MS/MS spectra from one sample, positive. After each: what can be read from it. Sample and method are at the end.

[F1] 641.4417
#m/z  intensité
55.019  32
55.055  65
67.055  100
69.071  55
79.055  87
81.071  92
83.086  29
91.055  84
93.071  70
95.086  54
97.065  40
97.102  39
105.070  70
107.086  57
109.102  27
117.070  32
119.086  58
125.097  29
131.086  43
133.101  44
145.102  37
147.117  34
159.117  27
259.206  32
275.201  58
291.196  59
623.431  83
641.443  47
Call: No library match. No formula scored well. Losses from the precursor: H2O to 623.431. Fragments with one fitting formula: 159.117 C12H15+, 147.117 C11H15+, 145.102 C11H13+, 133.101 C10H13+, 131.086 C10H11+, 125.097 C8H13O+, 119.086 C9H11+, 117.070 C9H9+, 109.102 C8H13+, 107.086 C8H11+, 105.070 C8H9+, 97.102 C7H13+, 97.065 C6H9O+, 95.086 C7H11+, 93.071 C7H9+. Collision energy 27.5.

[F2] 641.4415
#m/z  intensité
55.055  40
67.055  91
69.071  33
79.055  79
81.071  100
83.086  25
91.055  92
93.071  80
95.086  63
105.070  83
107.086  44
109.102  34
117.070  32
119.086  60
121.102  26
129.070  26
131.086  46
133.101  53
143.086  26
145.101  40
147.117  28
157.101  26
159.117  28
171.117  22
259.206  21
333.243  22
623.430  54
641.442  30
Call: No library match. No formula scored well. Fragments with one fitting formula: 171.117 C13H15+, 159.117 C12H15+, 157.101 C12H13+, 147.117 C11H15+, 145.101 C11H13+, 143.086 C11H11+, 133.101 C10H13+, 131.086 C10H11+, 129.070 C10H9+, 121.102 C9H13+, 119.086 C9H11+, 117.070 C9H9+, 109.102 C8H13+, 107.086 C8H11+, 105.070 C8H9+, 95.086 C7H11+, 93.071 C7H9+, 91.055 C7H7+. Collision energy 27.5.

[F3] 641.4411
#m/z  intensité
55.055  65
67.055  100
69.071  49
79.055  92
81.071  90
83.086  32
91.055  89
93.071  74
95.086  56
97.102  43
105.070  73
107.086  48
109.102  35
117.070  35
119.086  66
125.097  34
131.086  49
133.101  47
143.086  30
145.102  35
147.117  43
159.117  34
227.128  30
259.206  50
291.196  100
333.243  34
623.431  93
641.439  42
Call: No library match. No formula scored well. Losses from the precursor: H2O to 623.431. Fragments with one fitting formula: 159.117 C12H15+, 147.117 C11H15+, 145.102 C11H13+, 143.086 C11H11+, 133.101 C10H13+, 131.086 C10H11+, 125.097 C8H13O+, 119.086 C9H11+, 117.070 C9H9+, 109.102 C8H13+, 107.086 C8H11+, 105.070 C8H9+, 97.102 C7H13+, 95.086 C7H11+, 93.071 C7H9+, 91.055 C7H7+. Collision energy 27.5.

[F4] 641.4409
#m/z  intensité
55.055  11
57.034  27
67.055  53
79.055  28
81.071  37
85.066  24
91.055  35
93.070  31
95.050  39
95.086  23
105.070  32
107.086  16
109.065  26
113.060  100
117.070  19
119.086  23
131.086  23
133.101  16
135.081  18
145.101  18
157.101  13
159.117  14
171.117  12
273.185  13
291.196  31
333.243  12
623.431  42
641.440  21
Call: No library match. No formula scored well. Losses from the precursor: H2O to 623.431. Fragments with one fitting formula: 171.117 C13H15+, 159.117 C12H15+, 157.101 C12H13+, 145.101 C11H13+, 135.081 C9H11O+, 133.101 C10H13+, 131.086 C10H11+, 119.086 C9H11+, 117.070 C9H9+, 113.060 C6H9O2+, 109.065 C7H9O+, 107.086 C8H11+, 105.070 C8H9+, 95.086 C7H11+, 95.050 C6H7O+, 93.070 C7H9+, 91.055 C7H7+. Collision energy 27.5.

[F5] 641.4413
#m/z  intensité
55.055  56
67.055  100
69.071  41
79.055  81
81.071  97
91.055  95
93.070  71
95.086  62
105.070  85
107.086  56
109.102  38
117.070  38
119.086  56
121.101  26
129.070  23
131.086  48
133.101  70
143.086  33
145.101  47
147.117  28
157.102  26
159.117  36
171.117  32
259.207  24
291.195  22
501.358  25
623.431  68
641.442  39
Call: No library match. No formula scored well. Losses from the precursor: H2O to 623.431. Fragments with one fitting formula: 171.117 C13H15+, 159.117 C12H15+, 157.102 C12H13+, 147.117 C11H15+, 145.101 C11H13+, 143.086 C11H11+, 133.101 C10H13+, 131.086 C10H11+, 129.070 C10H9+, 121.101 C9H13+, 119.086 C9H11+, 117.070 C9H9+, 109.102 C8H13+, 107.086 C8H11+, 105.070 C8H9+, 95.086 C7H11+, 93.070 C7H9+, 91.055 C7H7+. Collision energy 27.5.

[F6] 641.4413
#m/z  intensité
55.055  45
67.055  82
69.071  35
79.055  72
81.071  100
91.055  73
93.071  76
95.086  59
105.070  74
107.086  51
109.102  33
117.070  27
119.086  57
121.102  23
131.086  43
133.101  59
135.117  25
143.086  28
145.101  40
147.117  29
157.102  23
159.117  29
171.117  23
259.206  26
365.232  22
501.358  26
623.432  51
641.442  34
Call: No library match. No formula scored well. Losses from the precursor: H2O to 623.432. Fragments with one fitting formula: 171.117 C13H15+, 159.117 C12H15+, 157.102 C12H13+, 147.117 C11H15+, 145.101 C11H13+, 143.086 C11H11+, 135.117 C10H15+, 133.101 C10H13+, 131.086 C10H11+, 121.102 C9H13+, 119.086 C9H11+, 117.070 C9H9+, 109.102 C8H13+, 107.086 C8H11+, 105.070 C8H9+, 95.086 C7H11+, 93.071 C7H9+, 91.055 C7H7+. Collision energy 27.5.

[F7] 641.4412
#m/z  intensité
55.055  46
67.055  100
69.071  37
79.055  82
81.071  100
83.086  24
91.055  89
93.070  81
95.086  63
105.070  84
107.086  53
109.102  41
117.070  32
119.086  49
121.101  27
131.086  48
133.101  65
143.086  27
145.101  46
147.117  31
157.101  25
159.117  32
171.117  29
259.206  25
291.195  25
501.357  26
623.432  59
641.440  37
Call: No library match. No formula scored well. Losses from the precursor: H2O to 623.432. Fragments with one fitting formula: 171.117 C13H15+, 159.117 C12H15+, 157.101 C12H13+, 147.117 C11H15+, 145.101 C11H13+, 143.086 C11H11+, 133.101 C10H13+, 131.086 C10H11+, 121.101 C9H13+, 119.086 C9H11+, 117.070 C9H9+, 109.102 C8H13+, 107.086 C8H11+, 105.070 C8H9+, 95.086 C7H11+, 93.070 C7H9+, 91.055 C7H7+. Collision energy 27.5.

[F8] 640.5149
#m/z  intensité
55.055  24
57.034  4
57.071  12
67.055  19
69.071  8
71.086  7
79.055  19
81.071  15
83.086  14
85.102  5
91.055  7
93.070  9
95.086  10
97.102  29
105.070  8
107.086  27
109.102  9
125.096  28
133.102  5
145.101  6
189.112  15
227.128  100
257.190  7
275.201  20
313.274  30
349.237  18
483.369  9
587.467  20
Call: Ion formula probably C37H70NO7+. Collision energy 27.5.
Assigned peaks: m/z 587.467 C37H63O5+ (loss of 2 H2O + NH3) | m/z 483.369 C28H51O6+ | m/z 349.237 C21H33O4+ | m/z 313.274 C19H37O3+ | m/z 275.201 C18H27O2+ | m/z 257.190 C18H25O+ | m/z 227.128 C12H19O4+ | m/z 189.112 C9H17O4+ | m/z 145.101 C11H13+ | m/z 133.102 C10H13+ | m/z 125.096 C8H13O+ | m/z 109.102 C8H13+ | m/z 107.086 C8H11+ | m/z 105.070 C8H9+ | m/z 97.102 C7H13+ | m/z 95.086 C7H11+ | m/z 93.070 C7H9+ | m/z 91.055 C7H7+ | m/z 85.102 C6H13+ | m/z 83.086 C6H11+ | m/z 81.071 C6H9+ | m/z 79.055 C6H7+ | m/z 71.086 C5H11+ | m/z 69.071 C5H9+ | m/z 67.055 C5H7+ | m/z 57.071 C4H9+ | m/z 57.034 C3H5O+ | m/z 55.055 C4H7+

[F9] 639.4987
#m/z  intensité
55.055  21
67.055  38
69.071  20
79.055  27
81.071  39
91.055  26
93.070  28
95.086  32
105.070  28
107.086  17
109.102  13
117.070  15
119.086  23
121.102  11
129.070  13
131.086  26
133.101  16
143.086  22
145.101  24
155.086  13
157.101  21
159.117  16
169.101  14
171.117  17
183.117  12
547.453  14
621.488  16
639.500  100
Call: Ion formula probably C41H67O5+. Collision energy 27.5.
Assigned peaks: m/z 639.500 C41H67O5+ (precursor) | m/z 621.488 C41H65O4+ (loss of H2O) | m/z 547.453 C38H59O2+ (loss of C3H8O3) | m/z 183.117 C14H15+ | m/z 171.117 C13H15+ | m/z 169.101 C13H13+ | m/z 159.117 C12H15+ | m/z 157.101 C12H13+ | m/z 155.086 C12H11+ | m/z 145.101 C11H13+ | m/z 143.086 C11H11+ | m/z 133.101 C10H13+ | m/z 131.086 C10H11+ | m/z 129.070 C10H9+ | m/z 121.102 C9H13+ | m/z 119.086 C9H11+ | m/z 117.070 C9H9+ | m/z 109.102 C8H13+ | m/z 107.086 C8H11+ | m/z 105.070 C8H9+ | m/z 95.086 C7H11+ | m/z 93.070 C7H9+ | m/z 91.055 C7H7+ | m/z 81.071 C6H9+ | m/z 79.055 C6H7+ | m/z 69.071 C5H9+ | m/z 67.055 C5H7+ | m/z 55.055 C4H7+

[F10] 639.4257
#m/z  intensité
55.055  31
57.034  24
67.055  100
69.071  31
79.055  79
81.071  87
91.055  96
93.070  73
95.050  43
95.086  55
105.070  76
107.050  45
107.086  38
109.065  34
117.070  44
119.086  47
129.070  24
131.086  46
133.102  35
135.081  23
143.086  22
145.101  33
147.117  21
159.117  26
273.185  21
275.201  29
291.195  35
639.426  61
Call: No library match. No formula scored well. Fragments with one fitting formula: 159.117 C12H15+, 147.117 C11H15+, 145.101 C11H13+, 143.086 C11H11+, 135.081 C9H11O+, 133.102 C10H13+, 131.086 C10H11+, 129.070 C10H9+, 119.086 C9H11+, 117.070 C9H9+, 109.065 C7H9O+, 107.086 C8H11+, 107.050 C7H7O+, 105.070 C8H9+, 95.086 C7H11+, 95.050 C6H7O+, 93.070 C7H9+, 91.055 C7H7+. Collision energy 27.5.

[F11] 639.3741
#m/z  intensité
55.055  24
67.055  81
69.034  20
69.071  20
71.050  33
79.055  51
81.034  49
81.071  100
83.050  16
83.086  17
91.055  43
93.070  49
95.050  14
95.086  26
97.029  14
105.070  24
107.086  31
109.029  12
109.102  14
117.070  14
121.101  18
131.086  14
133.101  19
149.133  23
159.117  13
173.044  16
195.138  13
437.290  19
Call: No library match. No formula scored well. Fragments with one fitting formula: 159.117 C12H15+, 149.133 C11H17+, 133.101 C10H13+, 131.086 C10H11+, 121.101 C9H13+, 117.070 C9H9+, 109.102 C8H13+, 109.029 C6H5O2+, 107.086 C8H11+, 105.070 C8H9+, 97.029 C5H5O2+, 95.086 C7H11+, 95.050 C6H7O+, 93.070 C7H9+, 91.055 C7H7+, 83.086 C6H11+, 83.050 C5H7O+. Collision energy 27.5.

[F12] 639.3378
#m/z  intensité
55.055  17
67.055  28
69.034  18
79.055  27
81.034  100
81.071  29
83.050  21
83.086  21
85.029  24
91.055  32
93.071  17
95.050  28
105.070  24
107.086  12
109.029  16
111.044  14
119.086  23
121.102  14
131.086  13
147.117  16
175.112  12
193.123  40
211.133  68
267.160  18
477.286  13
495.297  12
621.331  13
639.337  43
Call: Ion formula probably C33H51O12+. Collision energy 27.5.
Assigned peaks: m/z 639.337 C33H51O12+ (precursor) | m/z 495.297 C27H43O8+ | m/z 477.286 C27H41O7+ | m/z 267.160 C15H23O4+ | m/z 211.133 C12H19O3+ | m/z 193.123 C12H17O2+ | m/z 175.112 C12H15O+ | m/z 147.117 C11H15+ | m/z 131.086 C10H11+ | m/z 121.102 C9H13+ | m/z 119.086 C9H11+ | m/z 111.044 C6H7O2+ | m/z 109.029 C6H5O2+ | m/z 107.086 C8H11+ | m/z 105.070 C8H9+ | m/z 95.050 C6H7O+ | m/z 93.071 C7H9+ | m/z 91.055 C7H7+ | m/z 85.029 C4H5O2+ | m/z 83.086 C6H11+ | m/z 83.050 C5H7O+ | m/z 81.071 C6H9+ | m/z 81.034 C5H5O+ | m/z 79.055 C6H7+ | m/z 69.034 C4H5O+ | m/z 67.055 C5H7+ | m/z 55.055 C4H7+

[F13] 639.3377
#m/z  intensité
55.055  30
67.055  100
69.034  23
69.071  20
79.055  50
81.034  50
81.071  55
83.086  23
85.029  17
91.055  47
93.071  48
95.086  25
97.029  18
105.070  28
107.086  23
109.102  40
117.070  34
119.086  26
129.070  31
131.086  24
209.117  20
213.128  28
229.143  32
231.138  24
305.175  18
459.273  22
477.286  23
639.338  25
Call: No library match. No formula scored well. Losses from the precursor: C6H10O5 to 477.286. Fragments with one fitting formula: 131.086 C10H11+, 129.070 C10H9+, 119.086 C9H11+, 117.070 C9H9+, 109.102 C8H13+, 107.086 C8H11+, 105.070 C8H9+, 95.086 C7H11+, 93.071 C7H9+, 91.055 C7H7+, 85.029 C4H5O2+. Collision energy 27.5.

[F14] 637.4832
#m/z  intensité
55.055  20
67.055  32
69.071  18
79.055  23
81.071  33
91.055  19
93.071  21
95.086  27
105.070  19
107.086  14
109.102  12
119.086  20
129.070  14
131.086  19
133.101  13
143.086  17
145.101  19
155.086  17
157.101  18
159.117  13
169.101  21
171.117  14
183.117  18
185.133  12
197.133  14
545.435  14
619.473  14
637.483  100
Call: Ion formula probably C41H65O5+. Collision energy 27.5.
Assigned peaks: m/z 637.483 C41H65O5+ (precursor) | m/z 619.473 C41H63O4+ (loss of H2O) | m/z 545.435 C38H57O2+ (loss of C3H8O3) | m/z 197.133 C15H17+ | m/z 185.133 C14H17+ | m/z 183.117 C14H15+ | m/z 171.117 C13H15+ | m/z 169.101 C13H13+ | m/z 159.117 C12H15+ | m/z 157.101 C12H13+ | m/z 155.086 C12H11+ | m/z 145.101 C11H13+ | m/z 143.086 C11H11+ | m/z 133.101 C10H13+ | m/z 131.086 C10H11+ | m/z 129.070 C10H9+ | m/z 119.086 C9H11+ | m/z 109.102 C8H13+ | m/z 107.086 C8H11+ | m/z 105.070 C8H9+ | m/z 95.086 C7H11+ | m/z 93.071 C7H9+ | m/z 91.055 C7H7+ | m/z 81.071 C6H9+ | m/z 79.055 C6H7+ | m/z 69.071 C5H9+ | m/z 67.055 C5H7+ | m/z 55.055 C4H7+

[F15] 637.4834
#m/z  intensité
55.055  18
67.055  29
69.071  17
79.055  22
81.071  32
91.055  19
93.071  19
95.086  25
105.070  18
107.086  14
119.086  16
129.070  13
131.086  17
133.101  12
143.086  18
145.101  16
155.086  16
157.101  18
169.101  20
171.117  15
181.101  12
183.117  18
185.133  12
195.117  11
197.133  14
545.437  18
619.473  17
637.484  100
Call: Ion formula probably C41H65O5+. Collision energy 27.5.
Assigned peaks: m/z 637.484 C41H65O5+ (precursor) | m/z 619.473 C41H63O4+ (loss of H2O) | m/z 545.437 C38H57O2+ (loss of C3H8O3) | m/z 197.133 C15H17+ | m/z 195.117 C15H15+ | m/z 185.133 C14H17+ | m/z 183.117 C14H15+ | m/z 181.101 C14H13+ | m/z 171.117 C13H15+ | m/z 169.101 C13H13+ | m/z 157.101 C12H13+ | m/z 155.086 C12H11+ | m/z 145.101 C11H13+ | m/z 143.086 C11H11+ | m/z 133.101 C10H13+ | m/z 131.086 C10H11+ | m/z 129.070 C10H9+ | m/z 119.086 C9H11+ | m/z 107.086 C8H11+ | m/z 105.070 C8H9+ | m/z 95.086 C7H11+ | m/z 93.071 C7H9+ | m/z 91.055 C7H7+ | m/z 81.071 C6H9+ | m/z 79.055 C6H7+ | m/z 69.071 C5H9+ | m/z 67.055 C5H7+ | m/z 55.055 C4H7+

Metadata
Source given for the study: Saraca dives
Instrument: Q Exactive
Study: Reference metabolome of Saraca dives, several tissues, redundant spectra removed
